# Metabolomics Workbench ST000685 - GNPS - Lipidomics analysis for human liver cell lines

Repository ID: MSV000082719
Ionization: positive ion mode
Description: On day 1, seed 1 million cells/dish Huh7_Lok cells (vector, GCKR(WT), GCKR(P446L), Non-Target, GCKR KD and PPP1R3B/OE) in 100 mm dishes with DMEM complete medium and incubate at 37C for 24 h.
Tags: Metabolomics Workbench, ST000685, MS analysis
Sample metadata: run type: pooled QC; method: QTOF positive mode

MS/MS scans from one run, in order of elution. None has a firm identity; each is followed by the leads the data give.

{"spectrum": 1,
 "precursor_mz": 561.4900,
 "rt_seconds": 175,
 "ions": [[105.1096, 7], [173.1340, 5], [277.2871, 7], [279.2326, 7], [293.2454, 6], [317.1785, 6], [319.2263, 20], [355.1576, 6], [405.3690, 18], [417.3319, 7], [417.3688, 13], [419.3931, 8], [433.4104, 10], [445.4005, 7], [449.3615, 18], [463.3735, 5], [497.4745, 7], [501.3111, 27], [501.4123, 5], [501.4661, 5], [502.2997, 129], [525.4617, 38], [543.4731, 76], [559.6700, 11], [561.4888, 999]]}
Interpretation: Mass differences fit H2O to 543.4731, 2 H2O to 525.4617.

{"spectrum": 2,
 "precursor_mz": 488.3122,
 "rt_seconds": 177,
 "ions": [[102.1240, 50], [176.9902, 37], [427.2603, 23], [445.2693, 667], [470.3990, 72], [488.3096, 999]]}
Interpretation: Ion C23H48NNaO6P+, likely [M+Na]+ of C23H48NO6P; structure open. Likely class: Glycerophospholipids.
Peaks:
  445.2693: C21H43NaO6P+ (C2H5N lost)
  488.3096: precursor

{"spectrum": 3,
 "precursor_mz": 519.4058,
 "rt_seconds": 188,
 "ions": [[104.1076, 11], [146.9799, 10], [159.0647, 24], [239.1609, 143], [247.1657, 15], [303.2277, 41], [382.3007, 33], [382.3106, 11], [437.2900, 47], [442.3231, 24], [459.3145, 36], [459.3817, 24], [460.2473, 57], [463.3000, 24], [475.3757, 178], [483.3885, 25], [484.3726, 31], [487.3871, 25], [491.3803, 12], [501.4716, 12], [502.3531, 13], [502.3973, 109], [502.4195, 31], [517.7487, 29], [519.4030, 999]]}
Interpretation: Mass differences fit C2H4O2 to 459.3817. Small ions: 104.1076 C5H14NO+.

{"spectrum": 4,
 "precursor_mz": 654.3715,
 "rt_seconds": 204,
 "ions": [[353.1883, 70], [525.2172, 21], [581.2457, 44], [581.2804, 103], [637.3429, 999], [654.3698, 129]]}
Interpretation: Ranked ion formulas (unconfirmed): C30H56NO14+ 0.56. If right, neutral C30H52O14, [M+NH4]+. Assuming C30H56NO14+: main product ions: 637.3429 C30H53O14+, 581.2804 C26H45O14+, 353.1883 C26H25O+. Mass differences fit NH3 to 637.3429.

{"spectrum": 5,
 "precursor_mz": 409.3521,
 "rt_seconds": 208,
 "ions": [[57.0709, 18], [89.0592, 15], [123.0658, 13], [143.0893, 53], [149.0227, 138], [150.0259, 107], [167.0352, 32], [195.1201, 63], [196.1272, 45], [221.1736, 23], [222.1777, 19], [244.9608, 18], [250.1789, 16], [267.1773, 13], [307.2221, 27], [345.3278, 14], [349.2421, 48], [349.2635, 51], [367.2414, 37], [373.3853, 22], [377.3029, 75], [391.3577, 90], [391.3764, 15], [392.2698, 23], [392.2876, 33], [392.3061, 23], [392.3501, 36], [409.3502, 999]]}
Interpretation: Small ions: 89.0592 C4H9O2+, 57.0709 C4H9+.

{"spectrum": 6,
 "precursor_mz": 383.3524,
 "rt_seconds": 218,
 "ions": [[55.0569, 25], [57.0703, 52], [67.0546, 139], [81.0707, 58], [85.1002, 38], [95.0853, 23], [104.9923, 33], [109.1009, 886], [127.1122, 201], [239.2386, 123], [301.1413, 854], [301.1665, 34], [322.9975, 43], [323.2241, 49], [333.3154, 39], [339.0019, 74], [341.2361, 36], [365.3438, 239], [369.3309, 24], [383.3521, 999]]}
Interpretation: Best ion formula, uncertain: C24H47O3+.
Structure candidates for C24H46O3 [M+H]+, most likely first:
  CCC=CCC(O)CCOC(=O)CCCCCCCCCCCCCCC (in silico) 0.04
  4-(oxolan-2-yl)butan-2-yl hexadecanoate, CCCCCCCCCCCCCCCC(=O)OC(C)CCC1CCCO1 0.04
  CCCCCCCCCCCCCCCC(=O)OC1CCC(C)OC1(C)C (in silico) 0.03
  not listed 0.89
Peaks:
  57.0703: C4H9+
  67.0546: C5H7+
  81.0707: C6H9+
  85.1002: C6H13+
  109.1009: C8H13+
  127.1122: C8H15O+
  239.2386: C16H31O+
  333.3154: C23H41O+ (CH6O2 lost)
  365.3438: C24H45O2+ (H2O lost)
  383.3521: precursor

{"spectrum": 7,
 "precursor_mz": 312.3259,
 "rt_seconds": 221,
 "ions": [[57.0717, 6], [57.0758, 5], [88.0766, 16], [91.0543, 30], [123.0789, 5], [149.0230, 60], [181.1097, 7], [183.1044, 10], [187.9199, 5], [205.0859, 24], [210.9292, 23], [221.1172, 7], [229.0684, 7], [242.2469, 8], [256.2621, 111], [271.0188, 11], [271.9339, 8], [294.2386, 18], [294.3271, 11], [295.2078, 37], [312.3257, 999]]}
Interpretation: Best ion formula, uncertain: C20H42NO+.

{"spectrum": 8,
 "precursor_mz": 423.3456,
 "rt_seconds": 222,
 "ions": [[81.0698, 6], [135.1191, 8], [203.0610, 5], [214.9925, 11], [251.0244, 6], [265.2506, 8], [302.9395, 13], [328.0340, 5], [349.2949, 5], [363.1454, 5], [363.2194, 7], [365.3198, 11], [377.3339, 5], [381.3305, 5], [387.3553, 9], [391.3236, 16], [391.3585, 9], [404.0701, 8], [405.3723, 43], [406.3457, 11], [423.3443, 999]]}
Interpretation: Mass differences fit C2H2O to 381.3305. Small ions: 81.0698 C6H9+.

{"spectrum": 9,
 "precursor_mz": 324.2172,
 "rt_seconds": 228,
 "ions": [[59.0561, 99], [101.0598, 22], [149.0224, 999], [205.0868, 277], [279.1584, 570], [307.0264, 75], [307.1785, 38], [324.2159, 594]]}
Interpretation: Best ion formula, uncertain: C18H30NO4+. This scan alone may not settle the call.
Peaks:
  149.0224: C8H5O3+
  279.1584: C16H23O4+ (C2H7N lost)
  324.2159: precursor

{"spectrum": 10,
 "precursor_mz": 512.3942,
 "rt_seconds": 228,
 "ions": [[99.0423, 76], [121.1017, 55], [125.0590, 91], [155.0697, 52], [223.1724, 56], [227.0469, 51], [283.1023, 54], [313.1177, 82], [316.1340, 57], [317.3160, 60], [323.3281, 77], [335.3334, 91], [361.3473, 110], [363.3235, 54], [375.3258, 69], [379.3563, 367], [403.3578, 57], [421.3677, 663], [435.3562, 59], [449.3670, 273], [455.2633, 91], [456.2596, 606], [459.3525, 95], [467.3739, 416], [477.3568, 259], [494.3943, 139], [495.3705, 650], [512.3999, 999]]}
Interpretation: Mass differences fit H2O + NH3 to 477.3568. Small ions: 121.1017 C9H13+.

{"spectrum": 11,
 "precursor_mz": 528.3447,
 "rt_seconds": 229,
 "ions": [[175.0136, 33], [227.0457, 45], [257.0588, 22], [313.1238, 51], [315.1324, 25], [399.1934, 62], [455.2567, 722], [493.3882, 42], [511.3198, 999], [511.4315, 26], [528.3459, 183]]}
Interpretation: Ion C28H51NO6P+, likely [M+NH4]+ of C28H47O6P; structure open.
Peaks:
  227.0457: C10H12O4P+
  399.1934: C20H32O6P+
  455.2567: C24H40O6P+ (C4H11N lost)
  511.3198: C28H48O6P+ (NH3 lost)
  528.3459: precursor

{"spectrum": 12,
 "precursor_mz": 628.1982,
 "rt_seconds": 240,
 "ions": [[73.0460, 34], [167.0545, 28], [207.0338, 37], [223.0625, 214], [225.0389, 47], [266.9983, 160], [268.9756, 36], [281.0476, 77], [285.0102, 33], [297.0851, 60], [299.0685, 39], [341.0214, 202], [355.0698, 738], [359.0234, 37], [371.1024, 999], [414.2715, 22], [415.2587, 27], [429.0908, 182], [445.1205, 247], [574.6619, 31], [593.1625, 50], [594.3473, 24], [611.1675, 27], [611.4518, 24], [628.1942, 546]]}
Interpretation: Reads as siloxane background ion.

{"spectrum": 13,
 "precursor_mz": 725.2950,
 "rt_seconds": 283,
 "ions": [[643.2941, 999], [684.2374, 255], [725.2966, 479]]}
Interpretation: No confident match or formula.

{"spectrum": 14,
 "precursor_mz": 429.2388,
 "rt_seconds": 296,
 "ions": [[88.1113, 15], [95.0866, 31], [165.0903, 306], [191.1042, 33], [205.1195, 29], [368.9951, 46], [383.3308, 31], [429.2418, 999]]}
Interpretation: Best ion formula, uncertain: C24H33N2O5+.
Peaks:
  88.1113: C5H14N+
  95.0866: C7H11+
  165.0903: C10H13O2+
  205.1195: C8H17N2O4+
  429.2418: precursor

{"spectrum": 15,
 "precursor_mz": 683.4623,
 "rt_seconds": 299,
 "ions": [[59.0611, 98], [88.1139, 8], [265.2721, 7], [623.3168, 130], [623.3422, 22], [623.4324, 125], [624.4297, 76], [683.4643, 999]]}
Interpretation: Mass differences fit C2H4O2 to 623.4324. Small ions: 59.0611 C2H7N2+.

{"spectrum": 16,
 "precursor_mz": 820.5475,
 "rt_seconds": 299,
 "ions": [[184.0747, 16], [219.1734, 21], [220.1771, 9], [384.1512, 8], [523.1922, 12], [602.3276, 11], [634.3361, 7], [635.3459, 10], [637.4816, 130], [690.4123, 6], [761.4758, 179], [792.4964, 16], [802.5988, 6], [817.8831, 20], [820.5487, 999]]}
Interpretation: Ion C44H80NNaO9P+, likely [M+Na]+ of C44H80NO9P; structure open. Likely class: Glycerophospholipids.
Peaks:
  761.4758: C41H71NaO9P+ (C3H9N lost)
  820.5487: precursor

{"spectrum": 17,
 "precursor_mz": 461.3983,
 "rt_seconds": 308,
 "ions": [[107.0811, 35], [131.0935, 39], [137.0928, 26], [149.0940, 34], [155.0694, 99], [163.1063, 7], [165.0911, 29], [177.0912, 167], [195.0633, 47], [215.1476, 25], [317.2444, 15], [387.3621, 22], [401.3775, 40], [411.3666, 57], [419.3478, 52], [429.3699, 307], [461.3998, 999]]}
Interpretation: Ion C30H53O3+, likely [M+H]+ of C30H52O3; structure open.
Structure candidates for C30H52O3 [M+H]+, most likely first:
  COC12OC(C)(CCCC(C)CCCC(C)CCCC(C)C)CCC1=C(C)C(=O)C(C)=C2C 0.23
  COCc1c(C)c(C)c(O)c2c1OC(C)(CCCC(C)CCCC(C)CCCC(C)C)CC2 0.11
  COCc1c(C)c2c(c(C)c1O)CCC(C)(CCCC(C)CCCC(C)CCCC(C)C)O2 0.06
  COC1Cc2c(C)c(O)c(C)c(C)c2OC1(C)CCCC(C)CCCC(C)CCCC(C)C 0.06
  COC(C)(CCCC(C)CCCC(C)CCCC(C)C)CCC1=C(C)C(=O)C(C)=C(C)C1=O 0.06
  not listed 0.48
Peaks:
  155.0694: C8H11O3+
  165.0911: C10H13O2+
  177.0912: C11H13O2+
  317.2444: C21H33O2+
  387.3621: C27H47O+ (C3H6O2 lost)
  401.3775: C28H49O+ (C2H4O2 lost)
  419.3478: C27H47O3+ (C3H6 lost)
  429.3699: C29H49O2+ (CH4O lost)
  461.3998: precursor

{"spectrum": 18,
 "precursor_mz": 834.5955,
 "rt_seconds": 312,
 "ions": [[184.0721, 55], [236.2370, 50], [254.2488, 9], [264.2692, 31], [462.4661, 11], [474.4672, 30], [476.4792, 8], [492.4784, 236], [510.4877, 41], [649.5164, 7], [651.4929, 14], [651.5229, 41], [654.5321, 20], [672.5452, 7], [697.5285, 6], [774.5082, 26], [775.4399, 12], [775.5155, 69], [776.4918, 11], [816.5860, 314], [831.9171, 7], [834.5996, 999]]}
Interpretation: A weak lead: Hex2Cer 32:1;O2, C44H83NO13, [M+H]+.
Peaks:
  236.2370: C16H30N+
  264.2692: C18H34N+
  474.4672: C32H60NO+
  492.4784: C32H62NO2+
  510.4877: C32H64NO3+
  651.5229: C39H71O7+
  654.5321: C38H72NO7+
  775.5155: C41H75O13+ (C3H9N lost)
  816.5860: C44H82NO12+ (H2O lost)
  834.5996: precursor

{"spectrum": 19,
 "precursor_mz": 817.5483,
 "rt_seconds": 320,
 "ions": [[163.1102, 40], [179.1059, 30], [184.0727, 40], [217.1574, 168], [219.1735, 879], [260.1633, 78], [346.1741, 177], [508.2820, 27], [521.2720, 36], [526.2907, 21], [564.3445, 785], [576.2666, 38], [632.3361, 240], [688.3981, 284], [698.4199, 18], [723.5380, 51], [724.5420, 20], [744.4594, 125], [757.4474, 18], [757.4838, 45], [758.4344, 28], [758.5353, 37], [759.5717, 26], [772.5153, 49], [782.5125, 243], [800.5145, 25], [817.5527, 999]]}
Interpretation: Ion C48H73N4O7+, likely [M+NH4]+ of C48H69N3O7; structure open. Likely class: Benzene and substituted derivatives.
Structure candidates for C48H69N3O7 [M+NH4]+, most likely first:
  CC(C)(C)c1cc(Cn2c(=O)n(Cc3cc(C(C)(C)C)c(O)c(C(C)(C)C)c3)c(=O)n(C(O)c3cc(C(C)(C)C)c(O)c(C(C)(C)C)c3)c2=O)cc(C(C)(C)C)c1O (in silico) 0.12
  CC(C)(C)c1cc(Cn2c(=O)n(Cc3cc(C(C)(C)C)c(O)c(C(C)(C)C)c3)c(=O)n(Cc3cc(C(C)(C)C)c(O)c(C(C)(C)CO)c3)c2=O)cc(C(C)(C)C)c1O (in silico) 0.04
  not listed 0.84
Peaks:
  217.1574: C15H21O+
  219.1735: C15H23O+
  260.1633: C16H22NO2+
  346.1741: C18H24N3O4+
  521.2720: C29H37N4O5+
  564.3445: C33H46N3O5+
  576.2666: C32H38N3O7+
  632.3361: C36H46N3O7+
  688.3981: C40H54N3O7+
  744.4594: C44H62N3O7+ (C4H11N lost)
  782.5125: C48H68N3O6+ (H2O + NH3 lost)
  817.5527: precursor
